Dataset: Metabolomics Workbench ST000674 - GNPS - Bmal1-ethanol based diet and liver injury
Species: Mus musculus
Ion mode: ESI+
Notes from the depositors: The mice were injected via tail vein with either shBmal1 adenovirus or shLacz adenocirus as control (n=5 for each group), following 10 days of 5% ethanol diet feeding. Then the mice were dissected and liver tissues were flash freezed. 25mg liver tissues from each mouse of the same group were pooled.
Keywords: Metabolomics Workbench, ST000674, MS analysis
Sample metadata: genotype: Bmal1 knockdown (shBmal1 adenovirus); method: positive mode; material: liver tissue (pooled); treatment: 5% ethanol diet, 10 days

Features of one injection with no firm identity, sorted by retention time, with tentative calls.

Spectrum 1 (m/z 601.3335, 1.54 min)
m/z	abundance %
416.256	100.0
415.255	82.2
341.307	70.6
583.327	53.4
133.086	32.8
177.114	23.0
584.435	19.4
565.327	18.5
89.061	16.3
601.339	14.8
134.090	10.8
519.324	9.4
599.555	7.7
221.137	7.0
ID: Tentatively the lipid LPI 18:0 (C27H53O12P, [M+H]+). Estimated probability 0.51.

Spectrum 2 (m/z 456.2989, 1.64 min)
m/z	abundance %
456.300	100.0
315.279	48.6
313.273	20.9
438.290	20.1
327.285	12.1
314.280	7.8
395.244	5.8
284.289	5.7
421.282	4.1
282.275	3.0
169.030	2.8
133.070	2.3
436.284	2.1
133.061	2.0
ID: Neutral losses: H2O to 438.290, C2H8NO4P to 315.279. The ion is C21H45NO7P+. The selected precursor is its M+2 isotope peak.

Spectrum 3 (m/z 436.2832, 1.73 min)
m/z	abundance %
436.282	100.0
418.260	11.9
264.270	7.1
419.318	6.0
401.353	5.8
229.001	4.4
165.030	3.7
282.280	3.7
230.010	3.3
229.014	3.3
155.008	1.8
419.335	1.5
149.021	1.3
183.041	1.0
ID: Ion formula probably C21H43NO6P+. This ion alone may not settle the call.

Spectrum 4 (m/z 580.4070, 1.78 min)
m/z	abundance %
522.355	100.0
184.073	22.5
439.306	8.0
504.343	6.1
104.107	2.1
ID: No confident match or formula.

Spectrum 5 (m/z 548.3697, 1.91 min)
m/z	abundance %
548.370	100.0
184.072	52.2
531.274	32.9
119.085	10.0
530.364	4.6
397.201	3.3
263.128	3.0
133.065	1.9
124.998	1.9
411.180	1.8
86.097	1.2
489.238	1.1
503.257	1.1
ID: Tentatively the lipid LPC 20:2 (C28H54NO7P, [M+H]+). Estimated probability 0.53.

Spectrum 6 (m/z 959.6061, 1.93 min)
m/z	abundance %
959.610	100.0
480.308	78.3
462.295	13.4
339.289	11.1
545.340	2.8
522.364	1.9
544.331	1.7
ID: Ion formula probably C46H93N2O14P2+. Class: Glycerophospholipids. Estimated probability 0.85.

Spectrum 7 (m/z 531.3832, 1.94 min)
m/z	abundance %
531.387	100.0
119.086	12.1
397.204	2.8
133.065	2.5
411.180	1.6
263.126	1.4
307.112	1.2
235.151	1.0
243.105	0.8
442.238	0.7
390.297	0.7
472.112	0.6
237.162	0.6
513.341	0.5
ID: C27H56NaO8+; most likely C27H56O8 as [M+Na]+. No structure assigned. Class: Organooxygen compounds. This ion alone may not settle the call. Estimated probability 0.80.

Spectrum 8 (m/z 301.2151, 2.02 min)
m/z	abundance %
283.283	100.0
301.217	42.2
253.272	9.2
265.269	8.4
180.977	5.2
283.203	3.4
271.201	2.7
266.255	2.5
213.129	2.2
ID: Ion formula probably C20H29O2+. May be an in-source fragment. Much of the strong signal is not assigned to this ion.

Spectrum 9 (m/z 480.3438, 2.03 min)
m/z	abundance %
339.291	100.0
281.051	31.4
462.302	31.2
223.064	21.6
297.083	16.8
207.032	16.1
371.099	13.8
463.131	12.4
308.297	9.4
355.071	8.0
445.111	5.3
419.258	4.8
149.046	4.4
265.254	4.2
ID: The ion is C24H51NO6P+.

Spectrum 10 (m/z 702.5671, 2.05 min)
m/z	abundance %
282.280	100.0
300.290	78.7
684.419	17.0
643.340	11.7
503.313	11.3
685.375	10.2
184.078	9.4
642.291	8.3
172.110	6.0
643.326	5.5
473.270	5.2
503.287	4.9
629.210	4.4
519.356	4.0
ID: Ranked ion formulas (unconfirmed): C43H76NO6+ 0.11.

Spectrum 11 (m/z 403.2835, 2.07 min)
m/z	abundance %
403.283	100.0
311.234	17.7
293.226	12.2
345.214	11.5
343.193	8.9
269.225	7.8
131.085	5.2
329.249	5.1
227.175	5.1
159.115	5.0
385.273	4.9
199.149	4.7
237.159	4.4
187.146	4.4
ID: Neutral losses: H2O to 385.273. Ion formula probably C25H39O4+.

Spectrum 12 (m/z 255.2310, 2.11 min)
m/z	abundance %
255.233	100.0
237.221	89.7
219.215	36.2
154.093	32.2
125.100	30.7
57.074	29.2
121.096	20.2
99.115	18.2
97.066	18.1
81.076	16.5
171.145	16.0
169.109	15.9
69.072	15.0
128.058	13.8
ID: Neutral losses: H2O to 237.221. Low-mass fragments fit 97.066 C6H9O+.

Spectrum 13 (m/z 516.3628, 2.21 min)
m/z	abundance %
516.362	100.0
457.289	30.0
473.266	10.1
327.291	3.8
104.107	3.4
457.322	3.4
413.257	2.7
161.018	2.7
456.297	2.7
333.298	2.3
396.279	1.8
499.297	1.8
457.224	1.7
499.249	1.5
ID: Neutral losses: C3H9N to 457.289. Low-mass fragments fit 104.107 C5H14NO+.

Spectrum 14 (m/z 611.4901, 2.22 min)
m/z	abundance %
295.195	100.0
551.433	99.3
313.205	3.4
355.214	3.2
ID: Ranked ion formulas (unconfirmed): C35H68N2O4P+ 0.15.

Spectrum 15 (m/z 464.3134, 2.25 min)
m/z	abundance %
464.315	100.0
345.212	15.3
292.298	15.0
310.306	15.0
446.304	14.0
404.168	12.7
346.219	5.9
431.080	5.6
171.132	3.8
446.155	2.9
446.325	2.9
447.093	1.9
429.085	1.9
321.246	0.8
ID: Neutral losses: H2O to 446.304. The ion is C23H47NO6P+.

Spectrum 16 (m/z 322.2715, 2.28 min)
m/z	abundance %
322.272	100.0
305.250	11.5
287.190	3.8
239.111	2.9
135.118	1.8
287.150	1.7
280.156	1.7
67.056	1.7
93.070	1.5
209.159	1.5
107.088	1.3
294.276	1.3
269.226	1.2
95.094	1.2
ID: Neutral losses: CO to 294.276. Low-mass fragments fit 93.070 C7H9+.

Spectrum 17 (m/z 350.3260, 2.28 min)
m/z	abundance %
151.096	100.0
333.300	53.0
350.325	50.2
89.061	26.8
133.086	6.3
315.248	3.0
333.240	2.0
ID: Neutral losses: NH3 to 333.300. [M+NH4]+ of C19H40O4; a weak lead is 2-[2-(2-tridecoxyethoxy)ethoxy]ethanol, CCCCCCCCCCCCCOCCOCCOCCO or something close to it. Class: Organooxygen compounds. Estimated probability 0.51.
Possible structures for C19H40O4 [M+NH4]+ (probability): 2-[2-(2-tridecoxyethoxy)ethoxy]ethanol, CCCCCCCCCCCCCOCCOCCOCCO 0.51 | other 0.49

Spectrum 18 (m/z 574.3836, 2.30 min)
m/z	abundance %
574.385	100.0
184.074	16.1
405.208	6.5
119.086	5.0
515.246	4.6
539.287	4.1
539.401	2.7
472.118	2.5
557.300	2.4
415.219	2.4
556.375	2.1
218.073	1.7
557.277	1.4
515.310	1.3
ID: Neutral losses: H2O to 556.375. Ion formula probably C28H58NNaO7P+.

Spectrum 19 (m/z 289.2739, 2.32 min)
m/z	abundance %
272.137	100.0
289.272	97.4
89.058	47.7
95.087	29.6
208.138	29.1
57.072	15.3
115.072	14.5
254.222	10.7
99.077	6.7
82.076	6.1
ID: Ion formula probably C17H37O3+. This spectrum alone may not be enough to confirm it.

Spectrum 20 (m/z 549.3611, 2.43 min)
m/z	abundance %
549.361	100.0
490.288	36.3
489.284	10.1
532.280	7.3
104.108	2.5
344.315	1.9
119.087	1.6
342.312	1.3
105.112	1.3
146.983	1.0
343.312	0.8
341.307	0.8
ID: Neutral losses: C3H9N to 490.288. Low-mass fragments fit 104.108 C5H14NO+.

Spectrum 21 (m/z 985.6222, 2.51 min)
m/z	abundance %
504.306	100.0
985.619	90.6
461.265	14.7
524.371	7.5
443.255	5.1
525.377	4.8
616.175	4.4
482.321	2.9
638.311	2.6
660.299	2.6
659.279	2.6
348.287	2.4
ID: Ion formula probably C46H96N2NaO14P2+. Estimated probability 0.70.

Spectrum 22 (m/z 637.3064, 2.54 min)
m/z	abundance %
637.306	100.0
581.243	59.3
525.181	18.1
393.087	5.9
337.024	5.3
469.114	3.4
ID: Neutral losses: C4H8 to 581.243. Ranked ion formulas (unconfirmed): C27H50NaO15+ 0.19.

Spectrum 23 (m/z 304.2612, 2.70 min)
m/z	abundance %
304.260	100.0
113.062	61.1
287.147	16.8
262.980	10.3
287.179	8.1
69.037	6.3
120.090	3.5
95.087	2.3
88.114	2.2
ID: The ion is C18H35NNaO+. This ion alone may not settle the call.

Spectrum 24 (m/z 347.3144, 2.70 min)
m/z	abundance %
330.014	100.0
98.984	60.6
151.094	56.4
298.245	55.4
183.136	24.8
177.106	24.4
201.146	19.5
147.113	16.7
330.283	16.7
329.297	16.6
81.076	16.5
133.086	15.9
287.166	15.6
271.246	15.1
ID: Ion formula probably C20H43O4+. This ion alone may not settle the call.

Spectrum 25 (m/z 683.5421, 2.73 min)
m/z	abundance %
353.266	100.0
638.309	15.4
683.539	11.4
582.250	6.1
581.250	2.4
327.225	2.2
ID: Ion formula probably C38H76NaO8+. Estimated probability 0.81.

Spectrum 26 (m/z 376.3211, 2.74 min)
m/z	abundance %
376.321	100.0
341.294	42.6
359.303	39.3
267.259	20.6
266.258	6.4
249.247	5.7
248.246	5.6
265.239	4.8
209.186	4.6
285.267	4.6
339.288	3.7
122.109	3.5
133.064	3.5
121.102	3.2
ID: Low-mass fragments fit 121.102 C9H13+.

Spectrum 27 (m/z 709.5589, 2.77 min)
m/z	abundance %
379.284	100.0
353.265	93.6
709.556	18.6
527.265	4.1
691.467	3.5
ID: Ranked ion formulas (unconfirmed): C40H78NaO8+ 0.29.

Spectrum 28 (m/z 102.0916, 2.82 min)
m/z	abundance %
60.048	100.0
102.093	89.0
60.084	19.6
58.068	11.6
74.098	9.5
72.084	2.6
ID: Ion formula probably C5H12NO+.

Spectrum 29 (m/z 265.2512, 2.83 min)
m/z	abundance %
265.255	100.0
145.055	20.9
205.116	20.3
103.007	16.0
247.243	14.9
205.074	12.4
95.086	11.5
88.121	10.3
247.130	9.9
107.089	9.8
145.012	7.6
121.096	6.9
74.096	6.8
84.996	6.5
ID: Low-mass fragments fit 95.086 C7H11+.
